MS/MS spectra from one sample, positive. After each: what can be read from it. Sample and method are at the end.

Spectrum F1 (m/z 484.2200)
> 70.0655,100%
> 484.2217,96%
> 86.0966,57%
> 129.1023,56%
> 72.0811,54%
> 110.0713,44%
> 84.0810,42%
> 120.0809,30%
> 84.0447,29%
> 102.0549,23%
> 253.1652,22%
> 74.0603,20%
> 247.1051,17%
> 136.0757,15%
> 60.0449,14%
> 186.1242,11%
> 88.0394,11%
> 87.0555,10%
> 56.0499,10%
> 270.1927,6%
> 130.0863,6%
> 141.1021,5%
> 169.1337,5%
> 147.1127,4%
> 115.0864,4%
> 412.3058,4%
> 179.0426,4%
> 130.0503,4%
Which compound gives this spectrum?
Fragments with one fitting formula: 141.1021 C7H13N2O+, 136.0757 C8H10NO+, 130.0863 C6H12NO2+, 129.1023 C6H13N2O+, 120.0809 C8H10N+, 110.0713 C5H8N3+, 102.0549 C4H8NO2+, 88.0394 C3H6NO2+, 87.0555 C3H7N2O+, 86.0966 C5H12N+, 84.0810 C5H10N+, 84.0447 C4H6NO+, 74.0603 C3H8NO+, 72.0811 C4H10N+, 70.0655 C4H8N+, 60.0449 C2H6NO+, 56.0499 C3H6N+. tR 2.4 min.

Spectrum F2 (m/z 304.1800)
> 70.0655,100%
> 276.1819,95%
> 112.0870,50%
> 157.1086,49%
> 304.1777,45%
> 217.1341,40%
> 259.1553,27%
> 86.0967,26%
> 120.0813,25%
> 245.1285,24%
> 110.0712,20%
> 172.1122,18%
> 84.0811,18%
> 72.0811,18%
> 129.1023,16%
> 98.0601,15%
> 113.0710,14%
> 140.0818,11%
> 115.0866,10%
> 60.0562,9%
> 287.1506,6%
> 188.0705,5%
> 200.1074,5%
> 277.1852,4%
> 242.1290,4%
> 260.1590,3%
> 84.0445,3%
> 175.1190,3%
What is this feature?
Fragments with one fitting formula: 172.1122 C12H14N+, 157.1086 C6H13N4O+, 140.0818 C6H10N3O+, 129.1023 C6H13N2O+, 120.0813 C8H10N+, 115.0866 C5H11N2O+, 113.0710 C5H9N2O+, 112.0870 C5H10N3+, 110.0712 C5H8N3+, 98.0601 C5H8NO+, 86.0967 C5H12N+, 84.0811 C5H10N+, 72.0811 C4H10N+, 70.0655 C4H8N+. tR 2.5 min.

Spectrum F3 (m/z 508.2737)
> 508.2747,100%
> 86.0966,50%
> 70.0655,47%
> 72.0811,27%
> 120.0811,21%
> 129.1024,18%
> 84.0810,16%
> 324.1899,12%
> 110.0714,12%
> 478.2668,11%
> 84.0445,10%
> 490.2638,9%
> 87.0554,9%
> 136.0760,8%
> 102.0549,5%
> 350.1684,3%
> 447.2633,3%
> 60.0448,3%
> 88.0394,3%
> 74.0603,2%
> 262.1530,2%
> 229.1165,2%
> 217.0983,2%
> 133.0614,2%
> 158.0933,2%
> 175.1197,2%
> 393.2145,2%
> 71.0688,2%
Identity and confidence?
Mass differences fit H2O to 490.2638. Fragments with one fitting formula: 136.0760 C8H10NO+, 129.1024 C6H13N2O+, 120.0811 C8H10N+, 110.0714 C5H8N3+, 102.0549 C4H8NO2+, 88.0394 C3H6NO2+, 87.0554 C3H7N2O+, 86.0966 C5H12N+, 84.0810 C5H10N+, 84.0445 C4H6NO+, 74.0603 C3H8NO+, 72.0811 C4H10N+, 70.0655 C4H8N+, 60.0448 C2H6NO+. Formula candidates: C28H38N5O2S+ (score 0.39, explains 93%). tR 2.5 min.

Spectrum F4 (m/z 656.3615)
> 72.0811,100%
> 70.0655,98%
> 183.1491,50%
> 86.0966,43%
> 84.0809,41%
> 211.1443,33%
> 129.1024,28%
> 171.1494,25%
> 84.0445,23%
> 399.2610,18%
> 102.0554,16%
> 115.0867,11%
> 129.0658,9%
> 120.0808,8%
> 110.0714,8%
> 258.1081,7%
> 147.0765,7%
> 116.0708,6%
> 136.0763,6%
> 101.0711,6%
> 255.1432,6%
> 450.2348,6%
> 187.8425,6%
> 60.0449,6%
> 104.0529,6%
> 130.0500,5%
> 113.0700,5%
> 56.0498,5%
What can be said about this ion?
Fragments with one fitting formula: 171.1494 C9H19N2O+, 147.0765 C5H11N2O3+, 136.0763 C8H10NO+, 130.0500 C5H8NO3+, 129.1024 C6H13N2O+, 129.0658 C5H9N2O2+, 120.0808 C8H10N+, 116.0708 C5H10NO2+, 115.0867 C5H11N2O+, 110.0714 C5H8N3+, 102.0554 C4H8NO2+, 101.0711 C4H9N2O+, 86.0966 C5H12N+, 84.0809 C5H10N+, 84.0445 C4H6NO+, 72.0811 C4H10N+, 70.0655 C4H8N+, 60.0449 C2H6NO+. tR 2.5 min.

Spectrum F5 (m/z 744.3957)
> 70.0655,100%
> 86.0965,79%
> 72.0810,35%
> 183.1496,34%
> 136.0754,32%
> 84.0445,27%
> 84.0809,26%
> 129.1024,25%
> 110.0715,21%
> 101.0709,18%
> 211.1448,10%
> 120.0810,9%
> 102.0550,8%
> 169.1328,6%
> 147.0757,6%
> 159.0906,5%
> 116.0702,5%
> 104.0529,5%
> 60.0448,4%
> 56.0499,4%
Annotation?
Fragments with one fitting formula: 129.1024 C6H13N2O+, 120.0810 C8H10N+, 116.0702 C5H10NO2+, 110.0715 C5H8N3+, 102.0550 C4H8NO2+, 101.0709 C4H9N2O+, 86.0965 C5H12N+, 84.0809 C5H10N+, 84.0445 C4H6NO+, 72.0810 C4H10N+, 70.0655 C4H8N+. tR 3.3 min.

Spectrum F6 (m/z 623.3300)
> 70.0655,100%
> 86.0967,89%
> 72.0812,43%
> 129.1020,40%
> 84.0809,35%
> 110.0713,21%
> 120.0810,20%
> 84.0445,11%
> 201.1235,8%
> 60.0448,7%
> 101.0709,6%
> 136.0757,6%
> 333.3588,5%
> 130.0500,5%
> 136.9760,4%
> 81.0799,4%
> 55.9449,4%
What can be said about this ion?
Fragments with one fitting formula: 136.0757 C8H10NO+, 120.0810 C8H10N+, 110.0713 C5H8N3+, 101.0709 C4H9N2O+, 86.0967 C5H12N+, 84.0809 C5H10N+, 84.0445 C4H6NO+, 72.0812 C4H10N+, 70.0655 C4H8N+, 60.0448 C2H6NO+. tR 3.6 min.

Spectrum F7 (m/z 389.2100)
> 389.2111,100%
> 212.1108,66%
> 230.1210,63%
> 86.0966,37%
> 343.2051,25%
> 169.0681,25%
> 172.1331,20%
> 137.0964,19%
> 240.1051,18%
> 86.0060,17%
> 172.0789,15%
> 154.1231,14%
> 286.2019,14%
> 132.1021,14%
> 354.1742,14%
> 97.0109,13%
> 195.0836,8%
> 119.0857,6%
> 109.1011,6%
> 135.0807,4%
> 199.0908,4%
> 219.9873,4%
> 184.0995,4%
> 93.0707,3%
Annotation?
C18H33N2O5S+; most likely C18H32N2O5S as [M+H]+. No structure assigned. Confidence 0.85. tR 4.2 min.
Peak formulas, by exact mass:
  m/z 86.0060 C3H4NS+
  m/z 86.0966 C5H12N+
  m/z 93.0707 C7H9+
  m/z 97.0109 C5H5S+
  m/z 109.1011 C8H13+
  m/z 119.0857 C9H11+
  m/z 132.1021 C6H14NO2+
  m/z 135.0807 C9H11O+
  m/z 137.0964 C9H13O+
  m/z 154.1231 C9H16NO+
  m/z 169.0681 C9H13OS+
  m/z 172.0789 C8H14NOS+
  m/z 172.1331 C9H18NO2+
  m/z 195.0836 C11H15OS+
  m/z 199.0908 C9H15N2OS+
  m/z 212.1108 C11H18NOS+
  m/z 230.1210 C11H20NO2S+
  m/z 240.1051 C12H18NO2S+
  m/z 286.2019 C15H28NO4+
  m/z 343.2051 C17H31N2O3S+ (CH2O2 lost)
  m/z 354.1742 C18H28NO4S+ (H2O + NH3 lost)
  m/z 389.2111 C18H33N2O5S+ precursor

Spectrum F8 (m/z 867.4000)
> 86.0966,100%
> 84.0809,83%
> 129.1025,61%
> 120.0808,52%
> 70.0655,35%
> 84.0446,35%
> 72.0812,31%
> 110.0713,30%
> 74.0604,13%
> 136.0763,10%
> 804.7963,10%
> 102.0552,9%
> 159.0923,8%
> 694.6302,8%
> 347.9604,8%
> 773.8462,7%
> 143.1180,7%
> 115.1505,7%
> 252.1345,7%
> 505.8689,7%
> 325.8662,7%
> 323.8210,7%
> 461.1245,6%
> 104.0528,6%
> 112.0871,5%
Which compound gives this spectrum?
Fragments with one fitting formula: 159.0923 C10H11N2+, 143.1180 C7H15N2O+, 136.0763 C8H10NO+, 129.1025 C6H13N2O+, 120.0808 C8H10N+, 112.0871 C5H10N3+, 110.0713 C5H8N3+, 102.0552 C4H8NO2+, 86.0966 C5H12N+, 84.0809 C5H10N+, 84.0446 C4H6NO+, 74.0604 C3H8NO+, 72.0812 C4H10N+, 70.0655 C4H8N+. tR 4.4 min.

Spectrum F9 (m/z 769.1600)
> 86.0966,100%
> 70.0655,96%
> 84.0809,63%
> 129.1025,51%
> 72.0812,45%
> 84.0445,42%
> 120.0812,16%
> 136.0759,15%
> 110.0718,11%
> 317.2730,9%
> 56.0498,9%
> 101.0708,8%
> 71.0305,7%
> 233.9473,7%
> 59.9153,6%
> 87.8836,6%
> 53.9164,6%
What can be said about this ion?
Fragments with one fitting formula: 136.0759 C8H10NO+, 129.1025 C6H13N2O+, 120.0812 C8H10N+, 101.0708 C4H9N2O+, 86.0966 C5H12N+, 84.0809 C5H10N+, 84.0445 C4H6NO+, 72.0812 C4H10N+, 70.0655 C4H8N+, 56.0498 C3H6N+. tR 5.2 min.

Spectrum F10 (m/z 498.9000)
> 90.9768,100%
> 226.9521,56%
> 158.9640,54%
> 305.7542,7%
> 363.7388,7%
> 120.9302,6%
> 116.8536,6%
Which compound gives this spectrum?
Likely salt cluster ion: C7H3O10F6Na6+. Confidence 0.96. tR 9.0 min.

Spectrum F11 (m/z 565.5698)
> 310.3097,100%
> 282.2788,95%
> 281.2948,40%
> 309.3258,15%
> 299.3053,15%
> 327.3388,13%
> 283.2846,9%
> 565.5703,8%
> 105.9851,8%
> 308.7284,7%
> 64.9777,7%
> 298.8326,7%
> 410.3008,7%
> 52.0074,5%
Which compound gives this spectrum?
Likely N-[2-(hexadecanoylamino)ethyl]octadecanamide, CCCCCCCCCCCCCCCCCC(=O)NCCNC(=O)CCCCCCCCCCCCCCC or a close isomer (C36H72N2O2, [M+H]+). Likely class: Fatty Acyls. Confidence 0.73. tR 9.0 min.
Peak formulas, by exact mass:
  m/z 281.2948 C18H37N2+
  m/z 282.2788 C18H36NO+
  m/z 299.3053 C18H39N2O+
  m/z 309.3258 C20H41N2+
  m/z 310.3097 C20H40NO+
  m/z 565.5703 C36H73N2O2+ precursor
Candidates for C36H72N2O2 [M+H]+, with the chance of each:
  N-[2-(hexadecanoylamino)ethyl]octadecanamide, CCCCCCCCCCCCCCCCCC(=O)NCCNC(=O)CCCCCCCCCCCCCCC, p=73%
  not listed, p=27%

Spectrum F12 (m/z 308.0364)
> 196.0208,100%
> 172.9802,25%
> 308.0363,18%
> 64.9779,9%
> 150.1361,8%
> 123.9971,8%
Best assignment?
Formula candidates: C8H10N3O10+ (score 0.13, explains 63%). tR 11.8 min.

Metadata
Organism: Mus musculus
MS platform: Q Exactive
Study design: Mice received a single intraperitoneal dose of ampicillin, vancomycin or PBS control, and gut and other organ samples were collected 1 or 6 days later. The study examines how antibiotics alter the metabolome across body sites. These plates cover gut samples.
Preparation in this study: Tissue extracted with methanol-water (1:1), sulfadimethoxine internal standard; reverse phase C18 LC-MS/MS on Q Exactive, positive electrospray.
Sample metadata: method: reverse phase C18, positive ESI, Q Exactive; material: stomach; extract: methanol-water (1:1)
Dataset: ABX 3D Mouse Plates 1-16
Repository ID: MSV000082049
